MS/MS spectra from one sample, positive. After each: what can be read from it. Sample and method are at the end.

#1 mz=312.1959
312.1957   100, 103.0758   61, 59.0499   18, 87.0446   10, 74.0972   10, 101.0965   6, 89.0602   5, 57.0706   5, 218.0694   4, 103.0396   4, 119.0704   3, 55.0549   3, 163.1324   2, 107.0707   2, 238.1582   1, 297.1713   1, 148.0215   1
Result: Assigned ions: 103.0758 C5H11O2+, 59.0499 C3H7O+. Tentative composition C20H26NO2+. Elutes at 5.3 min.

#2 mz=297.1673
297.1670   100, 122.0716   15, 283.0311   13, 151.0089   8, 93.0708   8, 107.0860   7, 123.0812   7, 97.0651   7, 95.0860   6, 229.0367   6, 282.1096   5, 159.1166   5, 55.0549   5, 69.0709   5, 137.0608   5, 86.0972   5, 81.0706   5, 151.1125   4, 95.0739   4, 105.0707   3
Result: Fragments with one fitting formula: 122.0716 C6H8N3+, 107.0860 C8H11+, 97.0651 C6H9O+. Elutes at 5.3 min.

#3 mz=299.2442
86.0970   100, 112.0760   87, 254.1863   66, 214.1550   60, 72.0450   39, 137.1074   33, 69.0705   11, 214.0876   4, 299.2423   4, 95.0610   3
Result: Mass differences fit C2H7N to 254.1863. Formula candidates: C15H31N4O2+ (91% of fragment height). Top candidate: [M+H]+ of C15H30N4O2. Under C15H31N4O2+: assigned ions: 254.1863 C13H24N3O2+, 214.1550 C10H20N3O2+, 112.0760 C6H10NO+, 86.0970 C5H12N+. Elutes at 5.3 min.

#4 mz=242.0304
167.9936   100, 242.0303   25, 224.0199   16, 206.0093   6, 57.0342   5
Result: Mass differences fit H2O to 224.0199. Fragment formulas: 224.0199 C10H10NOS2+, 206.0093 C10H8NS2+, 167.9936 C7H6NS2+. [M+H]+ of C10H11NO2S2; best candidate, uncertain: 3-(1,3-benzothiazol-2-ylsulfanyl)propane-1,2-diol, OCC(O)CSc1nc2ccccc2s1. Class: Benzothiazoles. Elutes at 5.4 min.
Ranked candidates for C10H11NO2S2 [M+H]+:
  3-(1,3-benzothiazol-2-ylsulfanyl)propane-1,2-diol, OCC(O)CSc1nc2ccccc2s1: 0.69
  not listed: 0.31

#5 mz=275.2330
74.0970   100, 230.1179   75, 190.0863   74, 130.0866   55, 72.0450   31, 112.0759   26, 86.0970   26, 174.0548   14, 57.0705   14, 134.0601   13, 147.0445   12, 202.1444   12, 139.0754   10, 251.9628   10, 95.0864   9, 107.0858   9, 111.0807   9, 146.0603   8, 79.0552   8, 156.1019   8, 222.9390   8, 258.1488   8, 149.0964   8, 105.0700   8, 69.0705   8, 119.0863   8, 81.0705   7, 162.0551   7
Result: Peaks explained: 130.0866 C6H12NO2+, 74.0970 C4H12N+, 72.0450 C3H6NO+. Tentative composition C14H31N2O3+. Elutes at 5.4 min.

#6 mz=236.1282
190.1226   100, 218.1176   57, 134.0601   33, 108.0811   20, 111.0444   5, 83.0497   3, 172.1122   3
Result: Mass differences fit H2O to 218.1176, CH2O2 to 190.1226. Peaks explained: 218.1176 C13H16NO2+, 190.1226 C12H16NO+. [M+H]+ of C13H17NO3; best candidate, uncertain: 6-(4-methylanilino)-6-oxohexanoic acid, Cc1ccc(NC(=O)CCCCC(=O)O)cc1. Elutes at 5.3 min.
Ranked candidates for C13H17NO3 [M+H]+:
  6-(4-methylanilino)-6-oxohexanoic acid, Cc1ccc(NC(=O)CCCCC(=O)O)cc1: 0.61
  6-(N-methylanilino)-6-oxohexanoic acid, CN(C(=O)CCCCC(=O)O)c1ccccc1: 0.09
  not listed: 0.30

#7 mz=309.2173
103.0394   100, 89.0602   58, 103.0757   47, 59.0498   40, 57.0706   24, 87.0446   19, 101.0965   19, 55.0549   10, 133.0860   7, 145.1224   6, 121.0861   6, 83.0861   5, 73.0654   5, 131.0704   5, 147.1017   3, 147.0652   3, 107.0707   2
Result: Fragments with one fitting formula: 103.0757 C5H11O2+, 103.0394 C4H7O3+, 89.0602 C4H9O2+. Formula candidates: C17H29N2O3+ (75% of fragment height). Elutes at 5.3 min.

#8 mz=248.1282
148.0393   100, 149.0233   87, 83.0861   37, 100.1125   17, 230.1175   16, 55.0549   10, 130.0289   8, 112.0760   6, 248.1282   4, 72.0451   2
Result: Mass differences fit H2O to 230.1175. Main product ions: 149.0233 C8H5O3+, 148.0393 C8H6NO2+. [M+H]+ of C14H17NO3, probably 2-(cyclohexylcarbamoyl)benzoic acid, O=C(O)c1ccccc1C(=O)NC1CCCCC1. Class: Benzene and substituted derivatives. Elutes at 5.4 min.
Ranked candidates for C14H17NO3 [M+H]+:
  2-(cyclohexylcarbamoyl)benzoic acid, O=C(O)c1ccccc1C(=O)NC1CCCCC1: 0.76
  not listed: 0.24

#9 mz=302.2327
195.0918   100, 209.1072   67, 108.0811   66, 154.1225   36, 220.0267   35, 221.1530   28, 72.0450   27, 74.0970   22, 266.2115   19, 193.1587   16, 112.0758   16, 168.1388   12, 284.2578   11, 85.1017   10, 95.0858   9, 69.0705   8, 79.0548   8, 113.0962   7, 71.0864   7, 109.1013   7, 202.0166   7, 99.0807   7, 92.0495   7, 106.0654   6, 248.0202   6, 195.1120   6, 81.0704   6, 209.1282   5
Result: Mass differences fit 2 H2O to 266.2115. Peaks explained: 154.1225 C9H16NO+, 108.0811 C7H10N+, 74.0970 C4H12N+, 72.0450 C3H6NO+. Tentative composition C16H32NO4+. Elutes at 5.4 min.

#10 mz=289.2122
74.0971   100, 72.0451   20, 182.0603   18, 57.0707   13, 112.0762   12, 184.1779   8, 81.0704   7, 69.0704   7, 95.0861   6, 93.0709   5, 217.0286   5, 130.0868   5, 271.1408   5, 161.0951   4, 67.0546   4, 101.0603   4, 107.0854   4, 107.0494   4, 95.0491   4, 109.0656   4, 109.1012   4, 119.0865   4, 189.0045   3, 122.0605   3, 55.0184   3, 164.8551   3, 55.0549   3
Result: Peaks explained: 74.0971 C4H12N+, 72.0451 C3H6NO+, 57.0707 C4H9+. Tentative composition C14H29N2O4+. Elutes at 5.3 min.

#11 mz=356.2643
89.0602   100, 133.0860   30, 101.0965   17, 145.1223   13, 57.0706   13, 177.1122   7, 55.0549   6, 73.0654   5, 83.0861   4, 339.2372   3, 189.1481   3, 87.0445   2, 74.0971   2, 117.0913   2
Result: Fragment formulas: 133.0860 C6H13O3+, 89.0602 C4H9O2+. [M+NH4]+ of C16H34O7; best candidate, uncertain: CCCCOCCOCCOCCOCCOCCOCCO. Class: Organooxygen compounds. Elutes at 5.3 min.
Ranked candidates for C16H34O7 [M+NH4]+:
  CCCCOCCOCCOCCOCCOCCOCCO: 0.69
  not listed: 0.31

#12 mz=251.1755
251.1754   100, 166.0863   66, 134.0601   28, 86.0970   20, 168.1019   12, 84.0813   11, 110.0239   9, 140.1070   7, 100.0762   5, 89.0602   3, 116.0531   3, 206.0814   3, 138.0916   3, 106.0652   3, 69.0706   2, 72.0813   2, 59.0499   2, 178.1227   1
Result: Peaks explained: 168.1019 C9H14NO2+, 166.0863 C9H12NO2+, 134.0601 C8H8NO+, 110.0239 C5H4NO2+, 86.0970 C5H12N+, 84.0813 C5H10N+. C14H23N2O2+; most likely C14H22N2O2 as [M+H]+. No structure assigned. Elutes at 5.4 min.
Ranked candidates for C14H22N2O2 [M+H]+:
  1,4-di(piperidin-1-yl)but-2-ene-1,4-dione, O=C(C=CC(=O)N1CCCCC1)N1CCCCC1: 0.44
  1,4-bis(2-methylpyrrolidin-1-yl)but-2-ene-1,4-dione, CC1CCCN1C(=O)C=CC(=O)N1CCCC1C: 0.05
  not listed: 0.51

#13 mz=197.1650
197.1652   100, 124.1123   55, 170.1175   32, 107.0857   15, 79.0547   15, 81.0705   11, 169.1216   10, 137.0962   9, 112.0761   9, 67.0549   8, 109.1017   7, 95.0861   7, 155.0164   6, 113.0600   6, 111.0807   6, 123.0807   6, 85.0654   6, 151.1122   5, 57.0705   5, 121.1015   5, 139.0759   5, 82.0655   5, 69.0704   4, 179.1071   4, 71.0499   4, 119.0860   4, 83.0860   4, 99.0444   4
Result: Tentative composition C11H21N2O+. The call may need more than this one scan. Elutes at 5.3 min.

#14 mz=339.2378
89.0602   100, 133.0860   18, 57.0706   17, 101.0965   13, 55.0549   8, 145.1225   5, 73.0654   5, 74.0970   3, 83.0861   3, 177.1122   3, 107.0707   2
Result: Peaks explained: 133.0860 C6H13O3+, 101.0965 C6H13O+, 89.0602 C4H9O2+, 57.0706 C4H9+. [M+H]+ of C16H34O7; best candidate, uncertain: CCCCOCCOCCOCCOCCOCCOCCO. Elutes at 5.3 min.
Ranked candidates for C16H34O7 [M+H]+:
  CCCCOCCOCCOCCOCCOCCOCCO: 0.65
  CCC(C)C(O)COCCOCCOCCOCCOCCO: 0.04
  not listed: 0.31

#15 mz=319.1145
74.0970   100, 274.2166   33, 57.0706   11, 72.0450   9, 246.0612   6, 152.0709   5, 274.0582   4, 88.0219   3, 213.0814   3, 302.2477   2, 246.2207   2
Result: Fragments with one fitting formula: 152.0709 C8H10NO2+, 74.0970 C4H12N+, 72.0450 C3H6NO+. Elutes at 5.4 min.

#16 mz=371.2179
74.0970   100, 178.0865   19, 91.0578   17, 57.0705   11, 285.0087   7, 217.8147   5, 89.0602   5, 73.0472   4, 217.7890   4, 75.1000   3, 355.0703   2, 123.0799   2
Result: Fragments with one fitting formula: 89.0602 C4H9O2+, 74.0970 C4H12N+, 57.0705 C4H9+. Formula candidates: C18H31N2O6+ (51% of fragment height). Elutes at 5.4 min.

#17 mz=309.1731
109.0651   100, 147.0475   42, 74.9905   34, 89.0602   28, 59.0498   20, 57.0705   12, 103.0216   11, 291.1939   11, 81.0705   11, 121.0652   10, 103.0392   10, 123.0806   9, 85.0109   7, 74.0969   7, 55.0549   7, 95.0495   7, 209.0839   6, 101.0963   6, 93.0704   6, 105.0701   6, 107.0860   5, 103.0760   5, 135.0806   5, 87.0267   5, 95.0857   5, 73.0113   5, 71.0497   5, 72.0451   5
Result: Formula candidates: C14H29O5S+ (85% of fragment height). Top candidate: [M+H]+ of C14H28O5S. Under C14H29O5S+: assigned ions: 147.0475 C6H11O2S+, 109.0651 C7H9O+. Elutes at 5.4 min.

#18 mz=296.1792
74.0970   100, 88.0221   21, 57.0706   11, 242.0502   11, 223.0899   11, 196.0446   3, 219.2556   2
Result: Formula candidates: C15H26N3OS+ (64% of fragment height). Top candidate: [M+H]+ of C15H25N3OS. Under C15H26N3OS+: assigned ions: 88.0221 C3H6NS+, 74.0970 C4H12N+, 57.0706 C4H9+. Elutes at 5.4 min.

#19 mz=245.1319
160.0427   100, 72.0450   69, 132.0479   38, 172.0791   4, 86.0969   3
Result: Formula candidates: C11H21N2O2S+ (92% of fragment height). Under C11H21N2O2S+: main product ions: 172.0791 C8H14NOS+, 160.0427 C6H10NO2S+, 132.0479 C5H10NOS+, 72.0450 C3H6NO+. Elutes at 5.4 min.

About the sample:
Mass spectrometer: Q Exactive HF
Preparation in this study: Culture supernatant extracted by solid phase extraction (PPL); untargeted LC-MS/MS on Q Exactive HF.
Material: culture supernatant
Extract: solid phase extraction (PPL)
Project: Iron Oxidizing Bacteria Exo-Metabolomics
